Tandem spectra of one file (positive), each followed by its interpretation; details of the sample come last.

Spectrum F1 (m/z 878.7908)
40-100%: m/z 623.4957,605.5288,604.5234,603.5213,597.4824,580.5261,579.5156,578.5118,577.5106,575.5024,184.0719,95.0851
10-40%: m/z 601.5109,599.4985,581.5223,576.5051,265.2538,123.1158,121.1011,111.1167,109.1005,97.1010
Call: Fragments with one fitting formula: 123.1158 C9H15+, 121.1011 C9H13+, 111.1167 C8H15+, 109.1005 C8H13+, 97.1010 C7H13+, 95.0851 C7H11+. No formula scored well. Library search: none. It comes off at 4206 s.

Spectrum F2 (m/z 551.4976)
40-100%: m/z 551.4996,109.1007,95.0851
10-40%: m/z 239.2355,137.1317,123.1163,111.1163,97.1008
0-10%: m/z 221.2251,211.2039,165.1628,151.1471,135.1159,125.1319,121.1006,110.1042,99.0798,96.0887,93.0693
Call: Ion formula C35H67O4+; adduct and structure open. Class: Glycerolipids. Estimated probability 1.00. It comes off at 4207 s.
Annotated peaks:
  551.4996 = C35H67O4+ precursor
  239.2355 = C16H31O+
  221.2251 = C16H29+
  165.1628 = C12H21+
  151.1471 = C11H19+
  137.1317 = C10H17+
  125.1319 = C9H17+
  123.1163 = C9H15+
  121.1006 = C9H13+
  111.1163 = C8H15+
  109.1007 = C8H13+
  97.1008 = C7H13+
  95.0851 = C7H11+

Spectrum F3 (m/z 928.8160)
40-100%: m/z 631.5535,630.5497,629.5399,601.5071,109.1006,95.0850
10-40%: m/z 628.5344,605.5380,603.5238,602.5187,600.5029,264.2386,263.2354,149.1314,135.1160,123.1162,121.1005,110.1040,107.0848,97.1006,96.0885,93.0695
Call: Fragments with one fitting formula: 149.1314 C11H17+, 135.1160 C10H15+, 123.1162 C9H15+, 121.1005 C9H13+, 109.1006 C8H13+, 107.0848 C8H11+, 97.1006 C7H13+, 95.0850 C7H11+, 93.0695 C7H9+. No formula scored well. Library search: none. It comes off at 4217 s.

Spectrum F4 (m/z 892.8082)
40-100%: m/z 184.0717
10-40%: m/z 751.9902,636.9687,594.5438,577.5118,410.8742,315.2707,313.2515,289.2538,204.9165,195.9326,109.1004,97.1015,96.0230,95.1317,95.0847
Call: Fragments with one fitting formula: 109.1004 C8H13+, 95.0847 C7H11+. No formula scored well. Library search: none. It comes off at 4237 s.

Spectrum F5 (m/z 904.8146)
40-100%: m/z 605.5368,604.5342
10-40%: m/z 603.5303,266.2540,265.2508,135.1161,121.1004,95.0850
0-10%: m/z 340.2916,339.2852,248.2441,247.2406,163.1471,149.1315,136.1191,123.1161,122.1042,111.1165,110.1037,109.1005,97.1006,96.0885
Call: Best ion formula, uncertain: C57H108NO6+. Class: Glycerolipids. The selected precursor is its M+2 isotope peak. Estimated probability 0.86. It comes off at 4246 s.

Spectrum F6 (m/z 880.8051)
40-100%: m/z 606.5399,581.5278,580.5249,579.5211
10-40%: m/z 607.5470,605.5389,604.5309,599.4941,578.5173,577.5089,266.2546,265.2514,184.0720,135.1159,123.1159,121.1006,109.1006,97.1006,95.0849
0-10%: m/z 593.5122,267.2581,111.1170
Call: Fragments with one fitting formula: 135.1159 C10H15+, 123.1159 C9H15+, 121.1006 C9H13+, 111.1170 C8H15+, 109.1006 C8H13+, 97.1006 C7H13+, 95.0849 C7H11+. No formula scored well. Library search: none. It comes off at 4247 s.

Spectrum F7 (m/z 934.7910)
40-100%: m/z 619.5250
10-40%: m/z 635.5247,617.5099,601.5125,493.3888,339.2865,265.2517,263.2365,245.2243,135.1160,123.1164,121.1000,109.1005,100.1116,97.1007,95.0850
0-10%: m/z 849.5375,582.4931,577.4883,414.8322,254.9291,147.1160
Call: Fragments with one fitting formula: 147.1160 C11H15+, 135.1160 C10H15+, 123.1164 C9H15+, 121.1000 C9H13+, 109.1005 C8H13+, 100.1116 C6H14N+, 97.1007 C7H13+, 95.0850 C7H11+. No formula scored well. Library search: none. It comes off at 4249 s.

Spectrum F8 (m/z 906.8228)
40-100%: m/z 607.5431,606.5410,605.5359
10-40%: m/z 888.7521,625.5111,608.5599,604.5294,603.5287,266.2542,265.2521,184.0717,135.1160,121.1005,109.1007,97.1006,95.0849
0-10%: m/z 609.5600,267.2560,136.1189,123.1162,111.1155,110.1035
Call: Fragments with one fitting formula: 135.1160 C10H15+, 123.1162 C9H15+, 121.1005 C9H13+, 111.1155 C8H15+, 109.1007 C8H13+, 97.1006 C7H13+, 95.0849 C7H11+. No formula scored well. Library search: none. It comes off at 4252 s.

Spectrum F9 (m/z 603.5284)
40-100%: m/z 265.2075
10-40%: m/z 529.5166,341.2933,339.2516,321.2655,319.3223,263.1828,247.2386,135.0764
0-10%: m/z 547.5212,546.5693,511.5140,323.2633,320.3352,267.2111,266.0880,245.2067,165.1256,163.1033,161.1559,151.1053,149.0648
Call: Ion formula C39H71O4+; adduct and structure open. This scan alone may not settle the call. Much of the strong signal is not assigned to this ion. It comes off at 4256 s.

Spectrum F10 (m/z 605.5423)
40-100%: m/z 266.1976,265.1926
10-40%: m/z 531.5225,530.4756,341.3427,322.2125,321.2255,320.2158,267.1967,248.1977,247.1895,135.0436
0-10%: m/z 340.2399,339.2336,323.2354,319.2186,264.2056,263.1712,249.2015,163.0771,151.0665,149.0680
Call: Ion formula C39H73O4+; adduct and structure open. This scan alone may not settle the call. It comes off at 4257 s.

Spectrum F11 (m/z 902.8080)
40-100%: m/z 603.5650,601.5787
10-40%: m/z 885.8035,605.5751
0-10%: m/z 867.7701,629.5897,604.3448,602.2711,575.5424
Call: Ion formula C57H108NO6+; adduct and structure open. Class: Glycerolipids. This scan alone may not settle the call. Estimated probability 0.98. It comes off at 4259 s.
Annotated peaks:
  603.5650 = C40H75O3+
  601.5787 = C40H75NO2+•

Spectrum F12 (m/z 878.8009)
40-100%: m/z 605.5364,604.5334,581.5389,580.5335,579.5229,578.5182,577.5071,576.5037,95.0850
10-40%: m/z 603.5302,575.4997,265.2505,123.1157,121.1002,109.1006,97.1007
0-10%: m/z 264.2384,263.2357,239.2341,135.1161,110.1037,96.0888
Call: Ion formula C55H106NO6+; adduct and structure open. The selected precursor is its M+2 isotope peak. It comes off at 4261 s.

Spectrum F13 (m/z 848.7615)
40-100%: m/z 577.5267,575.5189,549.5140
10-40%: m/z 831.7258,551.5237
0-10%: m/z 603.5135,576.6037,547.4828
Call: Ion formula C53H102NO6+; adduct and structure open. Class: Glycerolipids. This scan alone may not settle the call. Estimated probability 0.98. It comes off at 4264 s.
Annotated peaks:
  575.5189 = C34H71O6+

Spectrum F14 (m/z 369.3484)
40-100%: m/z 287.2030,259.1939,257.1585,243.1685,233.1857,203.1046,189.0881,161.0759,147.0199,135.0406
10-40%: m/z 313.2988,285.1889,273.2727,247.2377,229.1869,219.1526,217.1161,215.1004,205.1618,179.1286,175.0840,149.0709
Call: Ion formula C27H45+; adduct and structure open. This scan alone may not settle the call. Much of the strong signal is not assigned to this ion. It comes off at 4280 s.

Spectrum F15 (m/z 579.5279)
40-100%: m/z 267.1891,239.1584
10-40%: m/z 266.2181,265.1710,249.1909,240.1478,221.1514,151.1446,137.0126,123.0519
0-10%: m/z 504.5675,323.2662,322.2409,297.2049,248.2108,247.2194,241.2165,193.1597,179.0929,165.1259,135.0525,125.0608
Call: Ion formula C37H71O4+; adduct and structure open. This scan alone may not settle the call. It comes off at 4291 s.

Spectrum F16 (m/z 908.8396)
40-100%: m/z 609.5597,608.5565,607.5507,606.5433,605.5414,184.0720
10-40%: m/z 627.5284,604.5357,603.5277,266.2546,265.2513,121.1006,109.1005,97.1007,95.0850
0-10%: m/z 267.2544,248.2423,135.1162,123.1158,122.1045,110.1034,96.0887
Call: Fragments with one fitting formula: 135.1162 C10H15+, 123.1158 C9H15+, 121.1006 C9H13+, 109.1005 C8H13+, 97.1007 C7H13+, 95.0850 C7H11+. No formula scored well. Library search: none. It comes off at 4293 s.

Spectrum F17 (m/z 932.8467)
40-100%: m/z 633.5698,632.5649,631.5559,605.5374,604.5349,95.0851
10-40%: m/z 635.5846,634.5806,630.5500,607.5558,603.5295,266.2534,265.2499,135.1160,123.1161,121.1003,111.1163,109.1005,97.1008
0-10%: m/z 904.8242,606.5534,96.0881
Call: Fragments with one fitting formula: 135.1160 C10H15+, 123.1161 C9H15+, 121.1003 C9H13+, 111.1163 C8H15+, 109.1005 C8H13+, 97.1008 C7H13+, 95.0851 C7H11+. No formula scored well. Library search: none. It comes off at 4295 s.

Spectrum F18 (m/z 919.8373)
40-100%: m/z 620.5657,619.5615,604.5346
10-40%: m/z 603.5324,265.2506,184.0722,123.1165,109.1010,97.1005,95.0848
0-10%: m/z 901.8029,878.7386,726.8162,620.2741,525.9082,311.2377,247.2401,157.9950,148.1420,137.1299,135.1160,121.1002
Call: Fragments with one fitting formula: 135.1160 C10H15+, 123.1165 C9H15+, 121.1002 C9H13+, 109.1010 C8H13+, 97.1005 C7H13+, 95.0848 C7H11+. No formula scored well. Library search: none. It comes off at 4298 s.

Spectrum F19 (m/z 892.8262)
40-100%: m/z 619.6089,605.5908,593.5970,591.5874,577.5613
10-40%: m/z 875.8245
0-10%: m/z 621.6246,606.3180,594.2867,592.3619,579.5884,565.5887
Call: Ion formula C56H110NO6+; adduct and structure open. This scan alone may not settle the call. It comes off at 4304 s.

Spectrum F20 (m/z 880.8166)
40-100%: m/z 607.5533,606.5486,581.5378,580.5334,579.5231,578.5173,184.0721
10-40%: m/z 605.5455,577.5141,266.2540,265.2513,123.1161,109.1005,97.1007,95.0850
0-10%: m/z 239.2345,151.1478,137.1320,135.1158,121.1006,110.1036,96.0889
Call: Fragments with one fitting formula: 151.1478 C11H19+, 137.1320 C10H17+, 135.1158 C10H15+, 123.1161 C9H15+, 121.1006 C9H13+, 109.1005 C8H13+, 97.1007 C7H13+, 95.0850 C7H11+. No formula scored well. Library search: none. It comes off at 4304 s.

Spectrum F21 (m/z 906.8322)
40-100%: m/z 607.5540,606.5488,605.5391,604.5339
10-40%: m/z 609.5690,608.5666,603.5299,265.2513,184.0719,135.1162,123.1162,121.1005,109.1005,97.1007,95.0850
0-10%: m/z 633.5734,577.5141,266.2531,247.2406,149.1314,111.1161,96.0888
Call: Ion formula C57H110NO6+; adduct and structure open. The selected precursor is its M+2 isotope peak. It comes off at 4309 s.

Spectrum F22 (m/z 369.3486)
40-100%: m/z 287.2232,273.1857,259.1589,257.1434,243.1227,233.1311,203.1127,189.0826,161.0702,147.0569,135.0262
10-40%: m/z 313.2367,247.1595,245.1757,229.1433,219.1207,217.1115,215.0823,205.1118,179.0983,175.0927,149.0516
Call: Ion formula C27H45+; adduct and structure open. This scan alone may not settle the call. Much of the strong signal is not assigned to this ion. It comes off at 4340 s.

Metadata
Sample origin: Mus musculus
This injection: method: LC-MS/MS lipidomics, HSS T3 column, Velos Orbitrap, positive mode; strain: C57BL/6J; material: lung
Study: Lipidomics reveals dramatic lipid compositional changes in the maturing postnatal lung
